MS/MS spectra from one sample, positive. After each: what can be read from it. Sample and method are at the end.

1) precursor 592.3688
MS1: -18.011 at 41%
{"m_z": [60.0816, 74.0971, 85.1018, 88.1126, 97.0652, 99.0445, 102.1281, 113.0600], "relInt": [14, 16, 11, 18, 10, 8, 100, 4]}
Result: Formula candidates: C29H54NO11+, score 0.72. Under C29H54NO11+: fragments: 99.0445 C5H7O2+, 97.0652 C6H9O+, 85.1018 C6H13+. Retention 29 s. Collision energy 30.

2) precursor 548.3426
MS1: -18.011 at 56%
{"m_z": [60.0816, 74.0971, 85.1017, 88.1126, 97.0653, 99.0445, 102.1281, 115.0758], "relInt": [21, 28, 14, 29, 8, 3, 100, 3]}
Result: Formula candidates: C27H50NO10+, score 0.71. Under C27H50NO10+: peaks explained: 97.0653 C6H9O+, 85.1017 C6H13+. Retention 99 s. Collision energy 30.

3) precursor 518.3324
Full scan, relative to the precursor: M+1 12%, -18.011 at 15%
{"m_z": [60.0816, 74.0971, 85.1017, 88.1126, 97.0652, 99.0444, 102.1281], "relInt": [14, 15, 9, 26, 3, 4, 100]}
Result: Formula candidates: C26H48NO9+, score 0.89. Fragments with one fitting formula: 102.1281 C6H16N+, 88.1126 C5H14N+, 85.1017 C6H13+, 74.0971 C4H12N+, 60.0816 C3H10N+. Retention 80 s. Collision energy 30.

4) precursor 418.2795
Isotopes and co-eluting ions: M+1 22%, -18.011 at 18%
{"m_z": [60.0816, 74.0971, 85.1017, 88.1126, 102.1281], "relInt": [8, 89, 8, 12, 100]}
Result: Formula candidates: C21H40NO7+, score 0.88. Under C21H40NO7+: peaks explained: 102.1281 C6H16N+, 88.1126 C5H14N+, 85.1017 C6H13+, 74.0971 C4H12N+, 60.0816 C3H10N+. Retention 1 s. Collision energy 30.

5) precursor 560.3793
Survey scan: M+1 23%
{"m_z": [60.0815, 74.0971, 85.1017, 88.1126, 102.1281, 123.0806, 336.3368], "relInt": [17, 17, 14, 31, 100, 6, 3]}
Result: Formula candidates: C29H54NO9+, score 0.87. Under C29H54NO9+: main product ions: 102.1281 C6H16N+, 88.1126 C5H14N+, 74.0971 C4H12N+, 60.0815 C3H10N+. Retention 101 s. Collision energy 30.

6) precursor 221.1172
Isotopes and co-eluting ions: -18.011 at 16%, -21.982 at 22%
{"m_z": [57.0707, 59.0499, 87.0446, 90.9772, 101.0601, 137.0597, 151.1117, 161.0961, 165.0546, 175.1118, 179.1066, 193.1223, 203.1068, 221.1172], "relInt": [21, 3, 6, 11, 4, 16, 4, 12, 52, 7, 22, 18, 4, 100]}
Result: Ion C13H17O3+, likely [M+H]+ of C13H16O3; structure open. Estimated probability 0.80. Retention 16 s. Collision energy 30.

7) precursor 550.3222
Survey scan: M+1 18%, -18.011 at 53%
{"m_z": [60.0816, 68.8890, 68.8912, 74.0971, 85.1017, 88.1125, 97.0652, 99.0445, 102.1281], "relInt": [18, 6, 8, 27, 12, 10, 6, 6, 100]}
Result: Formula candidates: C26H48NO11+, score 0.82. Under C26H48NO11+: fragments: 99.0445 C5H7O2+, 97.0652 C6H9O+, 85.1017 C6H13+. Retention 90 s. Collision energy 30.

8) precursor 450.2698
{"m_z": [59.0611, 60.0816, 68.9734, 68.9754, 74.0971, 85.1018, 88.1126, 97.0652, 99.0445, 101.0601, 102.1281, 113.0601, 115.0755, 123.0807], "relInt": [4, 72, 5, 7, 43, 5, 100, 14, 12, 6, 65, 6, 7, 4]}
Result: Formula candidates: C21H40NO9+, score 0.85. Under C21H40NO9+: fragment formulas: 115.0755 C6H11O2+, 113.0601 C6H9O2+, 99.0445 C5H7O2+, 97.0652 C6H9O+. The spectrum may be mixed. Retention 90 s. Collision energy 30.

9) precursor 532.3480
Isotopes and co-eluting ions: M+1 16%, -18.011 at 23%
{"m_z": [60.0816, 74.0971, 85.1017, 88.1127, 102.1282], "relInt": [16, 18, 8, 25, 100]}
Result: Formula candidates: C27H50NO9+, score 0.83. Fragments with one fitting formula: 102.1282 C6H16N+, 88.1127 C5H14N+, 85.1017 C6H13+, 74.0971 C4H12N+. Retention 94 s. Collision energy 30.

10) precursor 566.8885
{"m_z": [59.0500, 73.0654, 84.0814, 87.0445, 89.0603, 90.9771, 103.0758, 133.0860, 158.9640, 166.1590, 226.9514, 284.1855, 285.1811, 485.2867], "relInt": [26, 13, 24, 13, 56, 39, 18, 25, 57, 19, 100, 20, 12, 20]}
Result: Fragments with one fitting formula: 166.1590 C11H20N+, 133.0860 C6H13O3+, 103.0758 C5H11O2+, 89.0603 C4H9O2+, 84.0814 C5H10N+. Commonly read as 133.0860 (polyethylene glycol unit), 89.0603 (polyethylene glycol unit), 84.0814 (lysine or pipecolate immonium), though other structures fit. The spectrum may be mixed. Retention 115 s. Collision energy 30.

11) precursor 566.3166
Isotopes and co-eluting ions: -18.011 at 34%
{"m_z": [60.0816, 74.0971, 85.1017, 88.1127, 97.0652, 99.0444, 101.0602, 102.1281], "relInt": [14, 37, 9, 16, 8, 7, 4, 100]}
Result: Formula candidates: C26H48NO12+, score 0.77. Under C26H48NO12+: fragments: 99.0444 C5H7O2+, 97.0652 C6H9O+, 85.1017 C6H13+. Retention 72 s. Collision energy 30.

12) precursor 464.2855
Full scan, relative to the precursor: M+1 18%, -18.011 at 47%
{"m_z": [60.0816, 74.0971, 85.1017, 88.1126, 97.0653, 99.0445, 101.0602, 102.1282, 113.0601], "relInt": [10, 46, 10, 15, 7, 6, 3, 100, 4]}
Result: Tentative composition C22H42NO9+. The call may need more than this one scan. Estimated probability 0.77. Retention 7 s. Collision energy 30.

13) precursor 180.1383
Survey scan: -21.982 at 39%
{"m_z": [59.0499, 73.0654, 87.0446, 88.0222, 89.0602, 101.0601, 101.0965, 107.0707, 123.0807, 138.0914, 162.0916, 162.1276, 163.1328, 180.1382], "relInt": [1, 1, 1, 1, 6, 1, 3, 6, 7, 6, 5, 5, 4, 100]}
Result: Fragments: 138.0914 C8H12NO+, 123.0807 C8H11O+. Tentative composition C11H18NO+. Retention 77 s. Collision energy 30.

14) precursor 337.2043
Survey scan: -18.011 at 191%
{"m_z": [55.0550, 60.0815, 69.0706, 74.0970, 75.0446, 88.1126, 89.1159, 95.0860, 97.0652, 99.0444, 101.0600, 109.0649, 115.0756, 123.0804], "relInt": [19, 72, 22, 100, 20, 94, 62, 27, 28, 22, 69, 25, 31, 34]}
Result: Formula candidates: C19H30ClN2O+, score 0.08. Fragments with one fitting formula: 123.0804 C8H11O+, 101.0600 C5H9O2+, 88.1126 C5H14N+, 74.0970 C4H12N+, 60.0815 C3H10N+. Retention 31 s. Collision energy 30.

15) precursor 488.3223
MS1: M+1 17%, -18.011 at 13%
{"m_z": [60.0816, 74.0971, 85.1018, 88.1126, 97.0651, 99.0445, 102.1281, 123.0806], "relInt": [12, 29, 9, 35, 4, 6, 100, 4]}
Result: Formula candidates: C25H46NO8+, score 0.80. Fragments with one fitting formula: 102.1281 C6H16N+, 99.0445 C5H7O2+, 88.1126 C5H14N+, 85.1018 C6H13+, 74.0971 C4H12N+. Retention 61 s. Collision energy 30.

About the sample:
Species: Homo sapiens
Mass spectrometer: Thermo Q Exactive Orbitrap
Preparation in this study: Cells scraped, lipids extracted with methanol/MTBE/water, upper phase dried; reversed-phase C18 LC on Thermo Q Exactive Orbitrap with positive/negative polarity switching.
Extract: methanol/MTBE/water lipid extraction (upper MTBE phase)
Strain: MiaPaCa-2
Material: pancreatic cancer cells
Run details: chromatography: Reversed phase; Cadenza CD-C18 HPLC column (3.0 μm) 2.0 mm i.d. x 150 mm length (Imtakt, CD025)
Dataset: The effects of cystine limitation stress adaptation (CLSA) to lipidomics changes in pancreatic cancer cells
